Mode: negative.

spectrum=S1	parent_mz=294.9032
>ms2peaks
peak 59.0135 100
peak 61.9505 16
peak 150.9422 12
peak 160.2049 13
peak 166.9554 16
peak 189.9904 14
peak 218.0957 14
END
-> Probably not a sample metabolite as such: salt cluster ion, C4H6O8ClK2-. This scan alone may not settle the call. Confidence 0.95. tR 19.9 min. Energy setting: 35.

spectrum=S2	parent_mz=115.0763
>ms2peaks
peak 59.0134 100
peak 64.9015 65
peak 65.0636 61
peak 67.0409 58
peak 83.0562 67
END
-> The ion is C6H11O2-. This scan alone may not settle the call. Much of the strong signal is not assigned to this ion. The spectrum may be mixed. tR 19.8 min. Energy setting: 35.

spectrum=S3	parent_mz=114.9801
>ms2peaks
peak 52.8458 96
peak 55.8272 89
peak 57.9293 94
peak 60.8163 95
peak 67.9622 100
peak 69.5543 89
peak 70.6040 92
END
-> Tentative composition CH4ClO4-. This ion alone may not settle the call. Much of the strong signal is not assigned to this ion. The spectrum may be mixed. tR 20.0 min. Energy setting: 35.

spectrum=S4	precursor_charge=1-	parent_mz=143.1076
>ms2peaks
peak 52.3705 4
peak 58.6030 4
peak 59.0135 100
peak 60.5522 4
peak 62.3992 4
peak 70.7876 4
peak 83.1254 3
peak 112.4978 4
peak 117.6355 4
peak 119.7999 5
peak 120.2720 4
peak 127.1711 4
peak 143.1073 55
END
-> Likely formula C8H16O2 ([M-H]-, ion C8H15O2-). This scan alone may not settle the call. Confidence 0.81. tR 19.8 min. Energy setting: 35.
Fragment ions: m/z 59.0135 C2H3O2- (C6H12 lost); m/z 143.1073 C8H15O2- (precursor)
Structure candidates for C8H16O2 [M-H]-, most likely first: Hexyl acetate, CCCCCCOC(C)=O 0.22; other 0.78

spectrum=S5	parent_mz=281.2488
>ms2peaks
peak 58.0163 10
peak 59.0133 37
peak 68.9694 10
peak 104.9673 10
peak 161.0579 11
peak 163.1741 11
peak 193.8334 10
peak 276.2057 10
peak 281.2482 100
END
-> Tentative composition C18H33O2-. tR 19.9 min. Energy setting: 35.

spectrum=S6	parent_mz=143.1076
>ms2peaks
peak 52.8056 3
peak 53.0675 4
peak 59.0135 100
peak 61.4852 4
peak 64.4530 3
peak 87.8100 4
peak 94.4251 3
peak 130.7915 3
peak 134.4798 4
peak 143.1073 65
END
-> The ion is C8H15O2-. This scan alone may not settle the call. Confidence 0.97. tR 20.0 min. Energy setting: 35.
Fragment ions: m/z 59.0135 C2H3O2- (C6H12 lost); m/z 143.1073 C8H15O2- (precursor)

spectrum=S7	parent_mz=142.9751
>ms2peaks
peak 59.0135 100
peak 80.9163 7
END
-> Tentative composition C2H4ClO5-. This ion alone may not settle the call. Confidence 0.75. The spectrum may be mixed. tR 19.8 min. Energy setting: 35.

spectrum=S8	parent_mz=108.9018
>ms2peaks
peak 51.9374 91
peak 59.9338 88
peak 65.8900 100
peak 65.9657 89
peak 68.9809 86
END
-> Reads as inorganic or metal-containing ion. Confidence 0.65. tR 19.9 min. Energy setting: 35.

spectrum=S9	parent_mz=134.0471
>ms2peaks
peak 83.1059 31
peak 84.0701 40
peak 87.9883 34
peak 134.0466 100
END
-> The ion is C5H4N5-. This scan alone may not settle the call. Much of the strong signal is not assigned to this ion. tR 19.9 min. Energy setting: 35.

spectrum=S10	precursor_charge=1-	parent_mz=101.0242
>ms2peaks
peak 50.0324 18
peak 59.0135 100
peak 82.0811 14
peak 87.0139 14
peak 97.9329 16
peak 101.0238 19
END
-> The ion is C4H5O3-. This scan alone may not settle the call. Confidence 0.98. The spectrum may be mixed. tR 19.8 min. Energy setting: 35.
Fragment ions: m/z 59.0135 C2H3O2- (C2H2O lost); m/z 101.0238 C4H5O3- (precursor)

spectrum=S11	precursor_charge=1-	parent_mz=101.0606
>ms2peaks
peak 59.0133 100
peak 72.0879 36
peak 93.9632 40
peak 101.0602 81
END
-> Likely formula C5H10O2 ([M-H]-, ion C5H9O2-). This scan alone may not settle the call. Confidence 0.72. tR 19.8 min. Energy setting: 35.
Fragment ions: m/z 59.0133 C2H3O2- (C3H6 lost); m/z 101.0602 C5H9O2- (precursor)
Structure candidates for C5H10O2 [M-H]-, most likely first: Propyl acetate, CCCOC(C)=O 0.14; Isopropyl acetate, CC(=O)OC(C)C 0.07; Methyl butyrate, CCCC(=O)OC 0.04; Tetrahydrofurfuryl alcohol, OCC1CCCO1 0.04; other 0.71

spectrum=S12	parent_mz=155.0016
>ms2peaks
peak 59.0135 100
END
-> Tentative composition C3H7O5S-. This spectrum alone may not be enough to confirm it. Confidence 0.78. tR 19.9 min. Energy setting: 35.
Fragment ions: m/z 59.0135 C2H3O2- (CH4O3S lost)
Structure candidates for C3H8O5S [M-H]-, most likely first: LLQ, O=S(=O)(O)CC(O)CO 0.45; 2,2-dihydroxypropane-1-sulfonic acid, CC(O)(O)CS(=O)(=O)O 0.03; other 0.52

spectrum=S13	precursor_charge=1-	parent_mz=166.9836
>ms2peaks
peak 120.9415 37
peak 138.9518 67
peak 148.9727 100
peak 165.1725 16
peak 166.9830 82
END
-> Reads as inorganic or metal-containing ion. This scan alone may not settle the call. Confidence 0.78. tR 19.8 min. Energy setting: 35.

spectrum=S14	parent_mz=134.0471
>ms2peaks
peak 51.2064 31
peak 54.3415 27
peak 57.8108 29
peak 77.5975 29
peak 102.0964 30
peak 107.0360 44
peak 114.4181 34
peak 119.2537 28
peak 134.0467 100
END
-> The ion is C5H4N5-. This scan alone may not settle the call. Much of the strong signal is not assigned to this ion. tR 19.8 min. Energy setting: 35.

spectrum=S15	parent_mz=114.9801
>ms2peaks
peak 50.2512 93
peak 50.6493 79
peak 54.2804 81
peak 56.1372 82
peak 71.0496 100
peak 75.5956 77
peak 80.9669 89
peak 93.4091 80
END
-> Tentative composition CH4ClO4-. This ion alone may not settle the call. Much of the strong signal is not assigned to this ion. The spectrum may be mixed. tR 19.8 min. Energy setting: 35.

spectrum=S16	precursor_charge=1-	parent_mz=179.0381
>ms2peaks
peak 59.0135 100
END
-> Likely formula C6H12O4S ([M-H]-, ion C6H11O4S-). This scan alone may not settle the call. Confidence 0.84. tR 19.9 min. Energy setting: 35.
Fragment ions: m/z 59.0135 C2H3O2-

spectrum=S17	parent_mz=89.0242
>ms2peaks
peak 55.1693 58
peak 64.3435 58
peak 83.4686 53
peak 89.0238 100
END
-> The ion is C3H5O3-. May be an in-source fragment. Much of the strong signal is not assigned to this ion. tR 19.9 min. Energy setting: 35.

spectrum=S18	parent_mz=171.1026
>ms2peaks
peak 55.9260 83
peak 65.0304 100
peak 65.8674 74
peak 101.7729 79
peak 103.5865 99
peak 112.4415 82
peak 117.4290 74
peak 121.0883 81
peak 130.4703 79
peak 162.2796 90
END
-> Tentative composition C9H15O3-. Much of the strong signal is not assigned to this ion. tR 19.9 min. Energy setting: 35.

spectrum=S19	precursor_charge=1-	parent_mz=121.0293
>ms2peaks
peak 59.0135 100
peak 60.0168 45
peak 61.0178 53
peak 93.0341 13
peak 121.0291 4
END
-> Likely formula C7H6O2 ([M-H]-, ion C7H5O2-). tR 19.7 min. Energy setting: 35.

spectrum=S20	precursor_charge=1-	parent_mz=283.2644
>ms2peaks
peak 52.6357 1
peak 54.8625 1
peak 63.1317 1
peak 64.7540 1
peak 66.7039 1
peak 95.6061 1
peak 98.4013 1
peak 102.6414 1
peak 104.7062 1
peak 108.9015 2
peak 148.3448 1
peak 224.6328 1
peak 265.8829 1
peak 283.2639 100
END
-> The ion is C18H35O2-. This scan alone may not settle the call. tR 19.8 min. Energy setting: 35.

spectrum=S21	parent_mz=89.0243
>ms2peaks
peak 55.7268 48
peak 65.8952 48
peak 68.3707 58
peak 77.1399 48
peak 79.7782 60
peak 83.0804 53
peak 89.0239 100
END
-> Tentative composition C3H5O3-. May be an in-source fragment. Much of the strong signal is not assigned to this ion. tR 20.0 min. Energy setting: 35.

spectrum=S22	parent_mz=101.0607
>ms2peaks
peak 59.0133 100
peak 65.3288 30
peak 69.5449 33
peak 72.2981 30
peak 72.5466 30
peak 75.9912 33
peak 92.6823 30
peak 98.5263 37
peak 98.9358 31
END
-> Likely formula C5H10O2 ([M-H]-, ion C5H9O2-). Much of the strong signal is not assigned to this ion. tR 20.0 min. Energy setting: 35.

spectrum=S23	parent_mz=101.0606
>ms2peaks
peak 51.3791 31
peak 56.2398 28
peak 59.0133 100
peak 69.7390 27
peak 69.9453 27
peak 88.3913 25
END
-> The ion is C5H9O2-. This scan alone may not settle the call. Much of the strong signal is not assigned to this ion. The spectrum may be mixed. tR 19.9 min. Energy setting: 35.

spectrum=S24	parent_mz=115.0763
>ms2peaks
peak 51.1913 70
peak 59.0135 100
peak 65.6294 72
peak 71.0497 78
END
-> Likely formula C6H12O2 ([M-H]-, ion C6H11O2-). Confidence 0.79. The spectrum may be mixed. tR 19.9 min. Energy setting: 35.
Fragment ions: m/z 59.0135 C2H3O2- (C4H8 lost); m/z 71.0497 C4H7O- (C2H4O lost)
Structure candidates for C6H12O2 [M-H]-, most likely first: Butyl acetate, CCCCOC(C)=O 0.15; hexanoate, CCCCCC(=O)O 0.11; 3-hydroxyhexan-2-one, CCCC(O)C(C)=O 0.07; Isobutyl acetate, CC(=O)OCC(C)C 0.06; CCC(C)CC(=O)O 0.05; other 0.56

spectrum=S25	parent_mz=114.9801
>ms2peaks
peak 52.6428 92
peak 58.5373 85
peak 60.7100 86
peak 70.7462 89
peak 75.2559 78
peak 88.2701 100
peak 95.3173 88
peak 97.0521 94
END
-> Tentative composition CH4ClO4-. This ion alone may not settle the call. Much of the strong signal is not assigned to this ion. The spectrum may be mixed. tR 19.9 min. Energy setting: 35.

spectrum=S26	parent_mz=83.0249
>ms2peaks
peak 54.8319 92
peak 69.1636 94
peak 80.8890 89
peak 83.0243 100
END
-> Tentative composition C3H3N2O-. This scan alone may not settle the call. Much of the strong signal is not assigned to this ion. tR 19.9 min. Energy setting: 35.

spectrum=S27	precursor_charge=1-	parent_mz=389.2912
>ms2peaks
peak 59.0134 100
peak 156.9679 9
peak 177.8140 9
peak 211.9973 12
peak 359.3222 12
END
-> Tentative composition C21H41O6-. Confidence 0.90. tR 19.8 min. Energy setting: 35.
Fragment ions: m/z 59.0134 C2H3O2-

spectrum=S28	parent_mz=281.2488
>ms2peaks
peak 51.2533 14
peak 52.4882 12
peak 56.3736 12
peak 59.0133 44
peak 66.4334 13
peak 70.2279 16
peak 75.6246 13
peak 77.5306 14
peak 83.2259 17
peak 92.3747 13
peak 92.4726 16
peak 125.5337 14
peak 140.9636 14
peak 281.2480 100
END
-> The ion is C18H33O2-. This scan alone may not settle the call. Much of the strong signal is not assigned to this ion. tR 20.0 min. Energy setting: 35.

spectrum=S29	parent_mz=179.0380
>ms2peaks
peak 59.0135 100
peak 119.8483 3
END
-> Likely formula C6H12O4S ([M-H]-, ion C6H11O4S-). This scan alone may not settle the call. Confidence 0.82. tR 19.8 min. Energy setting: 35.
Fragment ions: m/z 59.0135 C2H3O2-

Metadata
Source: Vibrio cholerae
Instrument: Thermo Fusion Orbitrap
Study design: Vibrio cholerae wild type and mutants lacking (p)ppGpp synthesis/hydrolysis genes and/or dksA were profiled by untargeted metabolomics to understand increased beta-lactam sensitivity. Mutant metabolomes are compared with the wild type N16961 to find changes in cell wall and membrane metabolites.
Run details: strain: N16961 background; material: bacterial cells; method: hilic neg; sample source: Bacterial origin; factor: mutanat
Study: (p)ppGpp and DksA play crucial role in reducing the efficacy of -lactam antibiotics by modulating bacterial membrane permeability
